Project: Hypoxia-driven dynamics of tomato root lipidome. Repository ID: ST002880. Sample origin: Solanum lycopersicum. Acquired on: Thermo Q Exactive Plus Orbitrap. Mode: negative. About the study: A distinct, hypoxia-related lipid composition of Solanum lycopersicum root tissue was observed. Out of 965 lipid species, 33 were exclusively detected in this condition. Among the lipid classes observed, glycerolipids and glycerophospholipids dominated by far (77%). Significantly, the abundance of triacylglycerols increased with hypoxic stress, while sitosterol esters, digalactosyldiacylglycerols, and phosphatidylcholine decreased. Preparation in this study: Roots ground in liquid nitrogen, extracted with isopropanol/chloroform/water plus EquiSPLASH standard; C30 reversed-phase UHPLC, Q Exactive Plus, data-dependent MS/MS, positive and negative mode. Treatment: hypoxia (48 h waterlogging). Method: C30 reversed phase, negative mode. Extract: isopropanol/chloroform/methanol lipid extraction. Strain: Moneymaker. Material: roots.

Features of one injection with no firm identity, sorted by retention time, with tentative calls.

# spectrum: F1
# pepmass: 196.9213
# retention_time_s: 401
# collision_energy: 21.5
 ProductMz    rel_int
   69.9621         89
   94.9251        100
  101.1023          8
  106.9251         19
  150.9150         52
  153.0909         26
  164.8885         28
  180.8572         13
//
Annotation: Reads as inorganic or metal-containing ion.

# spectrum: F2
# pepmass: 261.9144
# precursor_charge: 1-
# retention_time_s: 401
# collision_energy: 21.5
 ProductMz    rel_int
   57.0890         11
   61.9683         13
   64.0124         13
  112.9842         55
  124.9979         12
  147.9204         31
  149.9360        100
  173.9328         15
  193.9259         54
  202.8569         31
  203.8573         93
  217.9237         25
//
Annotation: Reads as inorganic or metal-containing ion.

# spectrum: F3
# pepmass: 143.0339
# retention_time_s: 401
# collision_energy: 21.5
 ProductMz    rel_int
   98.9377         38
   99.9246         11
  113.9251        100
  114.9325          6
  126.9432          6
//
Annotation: Reads as inorganic or metal-containing ion. The spectrum may be mixed.

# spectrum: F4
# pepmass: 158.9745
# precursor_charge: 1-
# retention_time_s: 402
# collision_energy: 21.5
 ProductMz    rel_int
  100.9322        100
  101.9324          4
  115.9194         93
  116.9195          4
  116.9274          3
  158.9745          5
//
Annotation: Reads as inorganic or metal-containing ion.

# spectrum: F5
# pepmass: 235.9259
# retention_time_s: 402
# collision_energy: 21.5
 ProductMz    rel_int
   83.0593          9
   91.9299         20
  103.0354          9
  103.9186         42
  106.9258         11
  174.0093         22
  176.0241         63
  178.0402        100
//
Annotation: Reads as inorganic or metal-containing ion. This scan alone may not settle the call.

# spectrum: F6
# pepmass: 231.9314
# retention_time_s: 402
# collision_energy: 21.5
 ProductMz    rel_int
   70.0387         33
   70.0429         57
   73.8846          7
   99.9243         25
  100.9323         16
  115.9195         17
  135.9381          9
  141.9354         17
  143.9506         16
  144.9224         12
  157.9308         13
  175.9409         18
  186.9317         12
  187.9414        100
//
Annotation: Reads as inorganic or metal-containing ion.

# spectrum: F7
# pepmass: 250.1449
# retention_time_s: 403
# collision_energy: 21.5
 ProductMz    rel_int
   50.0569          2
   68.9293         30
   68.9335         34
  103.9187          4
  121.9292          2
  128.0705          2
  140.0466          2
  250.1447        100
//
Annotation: Reads as inorganic or metal-containing ion. This scan alone may not settle the call.

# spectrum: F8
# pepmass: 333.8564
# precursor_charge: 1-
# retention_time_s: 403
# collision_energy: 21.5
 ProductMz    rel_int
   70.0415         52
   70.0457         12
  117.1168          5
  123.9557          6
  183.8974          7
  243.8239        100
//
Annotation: Reads as inorganic or metal-containing ion.
